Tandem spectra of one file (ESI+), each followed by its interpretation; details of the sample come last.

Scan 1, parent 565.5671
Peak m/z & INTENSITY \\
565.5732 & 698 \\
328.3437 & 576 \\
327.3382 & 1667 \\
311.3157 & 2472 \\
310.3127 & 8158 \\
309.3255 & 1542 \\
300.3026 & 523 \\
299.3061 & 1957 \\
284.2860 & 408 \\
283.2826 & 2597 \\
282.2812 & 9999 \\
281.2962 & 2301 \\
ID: [M+H]+ of C36H72N2O2; probably N-[2-(hexadecanoylamino)ethyl]octadecanamide, CCCCCCCCCCCCCCCCCC(=O)NCCNC(=O)CCCCCCCCCCCCCCC or a near isomer. (p = 0.73). Observed at 10.5 min.
Peak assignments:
281.2962 = C18H37N2+
282.2812 = C18H36NO+
299.3061 = C18H39N2O+
309.3255 = C20H41N2+
310.3127 = C20H40NO+
327.3382 = C20H43N2O+
565.5732 = precursor
Ranked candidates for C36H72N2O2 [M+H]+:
0.73 N-[2-(hexadecanoylamino)ethyl]octadecanamide, CCCCCCCCCCCCCCCCCC(=O)NCCNC(=O)CCCCCCCCCCCCCCC
0.27 not listed

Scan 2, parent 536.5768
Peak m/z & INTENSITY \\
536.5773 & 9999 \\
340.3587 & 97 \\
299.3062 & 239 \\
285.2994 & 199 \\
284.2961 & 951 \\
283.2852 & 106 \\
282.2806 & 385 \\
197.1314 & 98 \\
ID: [M+H]+ of C36H73NO; a weak lead is N-octadecyloctadecanamide, CCCCCCCCCCCCCCCCCCNC(=O)CCCCCCCCCCCCCCCCC or something close to it. (p = 0.66). Observed at 10.2 min.
Peak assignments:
282.2806 = C18H36NO+
284.2961 = C18H38NO+
340.3587 = C22H46NO+
536.5773 = precursor
Ranked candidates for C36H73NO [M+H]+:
0.66 N-octadecyloctadecanamide, CCCCCCCCCCCCCCCCCCNC(=O)CCCCCCCCCCCCCCCCC
0.04 16-methyl-N-(16-methylheptadecyl)heptadecanamide, CC(C)CCCCCCCCCCCCCCCNC(=O)CCCCCCCCCCCCCCC(C)C
0.30 not listed

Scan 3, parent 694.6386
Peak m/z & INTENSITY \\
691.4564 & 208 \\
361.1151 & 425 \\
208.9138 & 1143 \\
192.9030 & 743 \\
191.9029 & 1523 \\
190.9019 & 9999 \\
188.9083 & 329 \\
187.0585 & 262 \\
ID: Likely inorganic or metal-containing ion. (p = 0.80). Observed at 10.8 min.

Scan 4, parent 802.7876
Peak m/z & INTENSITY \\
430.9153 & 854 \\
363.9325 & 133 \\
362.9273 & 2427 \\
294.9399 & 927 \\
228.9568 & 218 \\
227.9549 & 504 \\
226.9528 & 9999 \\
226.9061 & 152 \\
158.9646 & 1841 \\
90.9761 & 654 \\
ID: Likely salt cluster ion: C9H13O20Cl2Na11K+. (p = 0.68). Observed at 12.0 min.

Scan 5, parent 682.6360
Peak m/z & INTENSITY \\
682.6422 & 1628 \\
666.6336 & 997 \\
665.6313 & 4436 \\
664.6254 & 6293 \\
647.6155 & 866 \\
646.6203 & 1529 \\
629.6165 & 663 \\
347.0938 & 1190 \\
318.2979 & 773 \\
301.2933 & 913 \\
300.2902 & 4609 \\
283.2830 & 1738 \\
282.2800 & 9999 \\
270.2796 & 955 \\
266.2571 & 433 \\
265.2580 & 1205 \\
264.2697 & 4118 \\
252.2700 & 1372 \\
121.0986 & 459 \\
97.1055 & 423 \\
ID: Tentatively the lipid Cer 42:1;O4 (C42H83NO5, [M+H]+). (p = 0.52). Observed at 9.9 min.
Peak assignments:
252.2700 = C17H34N+
264.2697 = C18H34N+
270.2796 = C17H36NO+
282.2800 = C18H36NO+
300.2902 = C18H38NO2+
664.6254 = C42H82NO4+ (loss of H2O)
682.6422 = precursor

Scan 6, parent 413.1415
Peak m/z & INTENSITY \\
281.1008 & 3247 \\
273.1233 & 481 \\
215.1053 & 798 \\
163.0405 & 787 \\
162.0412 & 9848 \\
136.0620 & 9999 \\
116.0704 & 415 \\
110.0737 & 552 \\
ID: [M+H]+ of C15H20N6O8, probably N6-Threonylcarbamoyladenosine, CC(O)C(NC(=O)Nc1ncnc2c1ncn2C1OC(CO)C(O)C1O)C(=O)O. Likely class: Purine nucleosides. (p = 0.75). Observed at 3.6 min.
Peak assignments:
116.0704 = C5H10NO2+
136.0620 = C5H6N5+ protonated adenine
162.0412 = C6H4N5O+
Ranked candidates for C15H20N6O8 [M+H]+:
0.75 N6-Threonylcarbamoyladenosine, CC(O)C(NC(=O)Nc1ncnc2c1ncn2C1OC(CO)C(O)C1O)C(=O)O
0.25 not listed

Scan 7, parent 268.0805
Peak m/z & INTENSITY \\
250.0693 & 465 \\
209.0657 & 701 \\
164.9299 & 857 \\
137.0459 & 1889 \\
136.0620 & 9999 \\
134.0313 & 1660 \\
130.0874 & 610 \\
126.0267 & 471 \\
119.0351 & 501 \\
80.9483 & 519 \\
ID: Ion formula C10H15NNaO6+; adduct and structure open. This ion alone may not settle the call. Much of the strong signal is not assigned to this ion. Observed at 0.7 min.

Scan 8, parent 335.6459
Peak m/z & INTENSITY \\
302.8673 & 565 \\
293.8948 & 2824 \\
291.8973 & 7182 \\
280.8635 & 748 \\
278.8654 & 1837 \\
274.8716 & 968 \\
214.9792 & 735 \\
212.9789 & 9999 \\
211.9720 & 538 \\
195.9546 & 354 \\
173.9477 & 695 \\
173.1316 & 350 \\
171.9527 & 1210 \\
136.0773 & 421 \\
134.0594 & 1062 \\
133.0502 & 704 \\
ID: Likely inorganic or metal-containing ion. (p = 0.80). Observed at 3.5 min.

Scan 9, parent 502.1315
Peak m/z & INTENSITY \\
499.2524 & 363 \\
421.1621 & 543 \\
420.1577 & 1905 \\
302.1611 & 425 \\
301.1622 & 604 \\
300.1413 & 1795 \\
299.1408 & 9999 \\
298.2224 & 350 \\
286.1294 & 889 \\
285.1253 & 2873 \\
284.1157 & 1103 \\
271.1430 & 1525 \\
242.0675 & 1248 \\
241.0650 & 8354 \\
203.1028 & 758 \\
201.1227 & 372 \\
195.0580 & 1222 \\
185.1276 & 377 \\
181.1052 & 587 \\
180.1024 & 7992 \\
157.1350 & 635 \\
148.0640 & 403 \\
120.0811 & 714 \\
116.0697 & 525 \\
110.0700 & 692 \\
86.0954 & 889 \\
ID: By mass alone: 120.0811 C8H10N+, 116.0697 C5H10NO2+, 86.0954 C5H12N+. No confident formula. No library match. Observed at 3.9 min.

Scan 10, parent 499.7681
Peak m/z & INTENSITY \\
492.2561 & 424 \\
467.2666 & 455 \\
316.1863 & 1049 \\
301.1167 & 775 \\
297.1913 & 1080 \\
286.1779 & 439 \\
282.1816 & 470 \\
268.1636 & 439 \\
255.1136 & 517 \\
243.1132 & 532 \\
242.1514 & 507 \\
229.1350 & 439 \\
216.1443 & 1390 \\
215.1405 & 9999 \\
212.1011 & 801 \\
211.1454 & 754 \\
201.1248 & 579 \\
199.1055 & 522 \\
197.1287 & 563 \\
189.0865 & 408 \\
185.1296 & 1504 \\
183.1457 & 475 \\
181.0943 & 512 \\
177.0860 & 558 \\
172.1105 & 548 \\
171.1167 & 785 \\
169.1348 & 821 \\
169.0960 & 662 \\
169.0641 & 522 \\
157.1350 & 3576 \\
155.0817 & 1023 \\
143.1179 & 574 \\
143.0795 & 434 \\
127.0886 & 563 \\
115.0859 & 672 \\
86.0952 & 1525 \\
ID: By mass alone: 171.1167 C13H15+, 115.0859 C5H11N2O+. No confident formula. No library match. Observed at 3.8 min.

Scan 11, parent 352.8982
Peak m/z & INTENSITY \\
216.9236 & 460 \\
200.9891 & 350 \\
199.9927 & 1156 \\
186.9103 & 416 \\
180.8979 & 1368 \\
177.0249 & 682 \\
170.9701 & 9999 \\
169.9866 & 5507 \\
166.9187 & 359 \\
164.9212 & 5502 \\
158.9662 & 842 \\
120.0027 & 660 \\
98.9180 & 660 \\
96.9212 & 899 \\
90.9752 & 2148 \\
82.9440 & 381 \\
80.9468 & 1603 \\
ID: Likely inorganic or metal-containing ion. A better scan would help confirm this. (p = 0.77). Observed at 0.7 min.

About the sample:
Species: Kyphosus vaigiensis
Instrument: maXis
Preparation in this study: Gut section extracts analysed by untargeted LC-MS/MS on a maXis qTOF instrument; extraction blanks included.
Treatment: Gracilaria diet
Material: gut (foregut or midgut)
Setting: farmed
Project: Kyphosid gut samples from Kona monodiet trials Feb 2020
